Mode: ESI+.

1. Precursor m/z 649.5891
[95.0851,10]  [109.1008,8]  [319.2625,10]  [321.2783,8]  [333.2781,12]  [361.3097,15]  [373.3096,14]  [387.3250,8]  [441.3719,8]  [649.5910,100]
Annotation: A weak lead: CE 18:2, C45H76O2, [M+H]+. Confidence 0.51. Retention 28.4 min.
Fragment ions: 95.0851: C7H11+; 109.1008: C8H13+; 319.2625: C21H35O2+; 321.2783: C21H37O2+; 333.2781: C22H37O2+; 361.3097: C24H41O2+; 373.3096: C25H41O2+; 387.3250: C26H43O2+; 441.3719: C30H49O2+; 649.5910: C45H77O2+ (precursor)

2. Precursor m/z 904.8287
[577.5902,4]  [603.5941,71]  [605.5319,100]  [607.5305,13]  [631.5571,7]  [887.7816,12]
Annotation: Ion formula probably C57H110NO6+. Retention 28.6 min.

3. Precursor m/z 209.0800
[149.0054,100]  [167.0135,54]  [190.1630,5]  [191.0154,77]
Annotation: Composition C11H13O4+; not identified further. This scan alone may not settle the call. Much of the strong signal is not assigned to this ion. Retention 28.6 min.

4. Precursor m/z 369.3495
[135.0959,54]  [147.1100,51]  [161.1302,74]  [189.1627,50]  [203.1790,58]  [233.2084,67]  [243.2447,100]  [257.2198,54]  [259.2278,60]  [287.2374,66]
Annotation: Ion formula probably C27H45+. This scan alone may not settle the call. Much of the strong signal is not assigned to this ion. Retention 28.4 min.

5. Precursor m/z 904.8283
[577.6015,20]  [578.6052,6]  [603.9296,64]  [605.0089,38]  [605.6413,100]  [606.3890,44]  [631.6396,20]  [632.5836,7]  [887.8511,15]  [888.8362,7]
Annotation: Ion formula probably C57H110NO6+. Much of the strong signal is not assigned to this ion. Retention 28.5 min.

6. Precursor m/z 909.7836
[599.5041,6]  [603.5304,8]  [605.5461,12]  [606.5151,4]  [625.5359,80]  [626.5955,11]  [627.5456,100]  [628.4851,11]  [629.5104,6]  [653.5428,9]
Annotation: Composition C57H106NaO6+; not identified further. This scan alone may not settle the call. Retention 28.6 min.

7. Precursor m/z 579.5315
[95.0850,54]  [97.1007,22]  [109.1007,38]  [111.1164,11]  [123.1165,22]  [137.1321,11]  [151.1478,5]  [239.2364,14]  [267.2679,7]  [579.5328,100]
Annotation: Ion formula probably C37H71O4+. Retention 28.5 min.
Fragment ions: 95.0850: C7H11+; 97.1007: C7H13+; 109.1007: C8H13+; 111.1164: C8H15+; 123.1165: C9H15+; 137.1321: C10H17+; 151.1478: C11H19+; 239.2364: C16H31O+; 267.2679: C18H35O+; 579.5328: C37H71O4+ (precursor)

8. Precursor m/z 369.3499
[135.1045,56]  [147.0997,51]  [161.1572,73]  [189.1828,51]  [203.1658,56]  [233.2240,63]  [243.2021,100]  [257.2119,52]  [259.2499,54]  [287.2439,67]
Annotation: Ion formula probably C27H45+. This scan alone may not settle the call. Much of the strong signal is not assigned to this ion. Retention 28.6 min.

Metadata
Mass spectrometer: LTQ Velos ETD
This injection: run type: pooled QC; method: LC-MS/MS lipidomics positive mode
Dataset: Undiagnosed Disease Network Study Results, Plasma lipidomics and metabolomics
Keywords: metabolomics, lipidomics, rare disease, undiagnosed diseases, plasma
